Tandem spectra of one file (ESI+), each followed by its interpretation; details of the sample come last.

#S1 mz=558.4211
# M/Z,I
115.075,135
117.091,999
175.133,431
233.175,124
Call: Tentatively PPG (9), CC(O)COC(C)COC(C)COC(C)COC(C)COC(C)COC(C)COC(C)COC(C)CO (C27H56O10, [M+NH4]+). Likely class: Organooxygen compounds. Confidence 0.67. Elutes at 5.6 min.
Chance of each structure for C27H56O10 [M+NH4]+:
PPG (9), CC(O)COC(C)COC(C)COC(C)COC(C)COC(C)COC(C)COC(C)COC(C)CO (67%)
not listed (33%)
Peaks:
233.175 C12H25O4+
175.133 C9H19O3+
117.091 C6H13O2+
115.075 C6H11O2+

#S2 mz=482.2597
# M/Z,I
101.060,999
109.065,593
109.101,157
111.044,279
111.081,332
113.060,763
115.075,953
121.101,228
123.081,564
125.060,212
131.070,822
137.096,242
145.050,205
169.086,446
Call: Candidate ion formulas, none certain: C21H40NO11+ (97% of fragment height). If right, neutral C21H36O11, [M+NH4]+. If C21H40NO11+: main product ions: 169.086 C9H13O3+, 145.050 C6H9O4+, 137.096 C9H13O+, 131.070 C6H11O3+, 125.060 C7H9O2+, 123.081 C8H11O+, 121.101 C9H13+, 115.075 C6H11O2+, 113.060 C6H9O2+, 111.081 C7H11O+, 111.044 C6H7O2+, 109.101 C8H13+, 109.065 C7H9O+, 101.060 C5H9O2+. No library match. Elutes at 4.9 min.

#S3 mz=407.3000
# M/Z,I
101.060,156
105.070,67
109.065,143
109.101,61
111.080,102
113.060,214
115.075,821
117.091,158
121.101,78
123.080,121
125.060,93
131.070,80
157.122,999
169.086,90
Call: Tentative composition C21H43O7+. Confidence 0.58. Elutes at 6.0 min.
Peaks:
169.086 C9H13O3+
157.122 C9H17O2+
131.070 C6H11O3+
125.060 C7H9O2+
123.080 C8H11O+
121.101 C9H13+
117.091 C6H13O2+
115.075 C6H11O2+
113.060 C6H9O2+
111.080 C7H11O+
109.101 C8H13+
109.065 C7H9O+
105.070 C8H9+
101.060 C5H9O2+

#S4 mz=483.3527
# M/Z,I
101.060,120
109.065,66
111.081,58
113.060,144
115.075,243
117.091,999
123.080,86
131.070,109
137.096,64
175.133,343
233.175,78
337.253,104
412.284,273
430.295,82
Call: Tentatively PPG (8), CC(O)COC(C)COC(C)COC(C)COC(C)COC(C)COC(C)COC(C)CO (C24H50O9, [M+H]+). Likely class: Organooxygen compounds. Confidence 0.67. Elutes at 5.1 min.
Chance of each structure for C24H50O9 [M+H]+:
PPG (8), CC(O)COC(C)COC(C)COC(C)COC(C)COC(C)COC(C)COC(C)CO (67%)
not listed (33%)
Peaks:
233.175 C12H25O4+
175.133 C9H19O3+
137.096 C9H13O+
131.070 C6H11O3+
123.080 C8H11O+
117.091 C6H13O2+
115.075 C6H11O2+
113.060 C6H9O2+
111.081 C7H11O+
109.065 C7H9O+
101.060 C5H9O2+

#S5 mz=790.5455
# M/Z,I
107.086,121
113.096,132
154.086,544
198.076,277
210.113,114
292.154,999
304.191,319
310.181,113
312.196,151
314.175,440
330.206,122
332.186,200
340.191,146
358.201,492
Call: Tentative composition C45H76NO10+. Confidence 0.53. Elutes at 6.0 min.
Peaks:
358.201 C21H28NO4+
340.191 C21H26NO3+
332.186 C19H26NO4+
330.206 C20H28NO3+
314.175 C19H24NO3+
312.196 C20H26NO2+
310.181 C20H24NO2+
304.191 C18H26NO3+
292.154 C16H22NO4+
210.113 C11H16NO3+
198.076 C9H12NO4+
154.086 C8H12NO2+
113.096 C7H13O+
107.086 C8H11+

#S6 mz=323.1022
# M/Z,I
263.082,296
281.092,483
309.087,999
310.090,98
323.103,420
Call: Tentatively COC(=O)c1cc2c([nH]c3ccccc32)c(-c2ccc(CO)o2)n1 (C18H14N2O4, [M+H]+). Confidence 0.63. Elutes at 5.2 min.
Chance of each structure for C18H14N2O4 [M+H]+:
COC(=O)c1cc2c([nH]c3ccccc32)c(-c2ccc(CO)o2)n1 (63%)
not listed (37%)
Peaks:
323.103 precursor
309.087 C17H13N2O4+ (loss of CH2)
281.092 C16H13N2O3+ (loss of C2H2O)
263.082 C16H11N2O2+ (loss of C2H4O2)

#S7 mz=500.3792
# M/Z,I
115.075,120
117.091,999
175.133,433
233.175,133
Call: [M+NH4]+ of C24H50O9, probably PPG (8), CC(O)COC(C)COC(C)COC(C)COC(C)COC(C)COC(C)COC(C)CO. Likely class: Organooxygen compounds. Confidence 0.77. Elutes at 5.1 min.
Chance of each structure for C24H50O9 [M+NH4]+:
PPG (8), CC(O)COC(C)COC(C)COC(C)COC(C)COC(C)COC(C)COC(C)CO (77%)
OCCCOCCCOCCCOCCCOCCCOCCCOCCCOCCCO (5%)
CC(O)COC(C)COC(C)COC(C)COCC(C)OCC(C)OCC(C)OCC(C)O (4%)
not listed (14%)
Peaks:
233.175 C12H25O4+
175.133 C9H19O3+
117.091 C6H13O2+
115.075 C6H11O2+

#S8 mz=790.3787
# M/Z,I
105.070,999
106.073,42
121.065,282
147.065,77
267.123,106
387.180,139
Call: Tentative composition C44H56NO12+. Another ion of the same compound would help confirm this. Confidence 0.73. Elutes at 5.9 min.
Peaks:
387.180 C22H27O6+
267.123 C14H19O5+
147.065 C6H11O4+
121.065 C8H9O+
105.070 C8H9+

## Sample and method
Organism or sample type: Streptomyces sp.
Acquired on: Q Exactive
Preparation in this study: Strains grown 14 days at 28 C on solid ISP-2 in 96-deep-well plates, extracted with methanol by sonication, dried, redissolved in 50% methanol. Kinetex C18 UHPLC, Q Exactive, positive mode DDA.
This injection: medium: ISP-2 agar; method: C18 reversed phase, positive mode DDA, Q Exactive; extract: methanol; time: 14 days; material: culture extract
Study: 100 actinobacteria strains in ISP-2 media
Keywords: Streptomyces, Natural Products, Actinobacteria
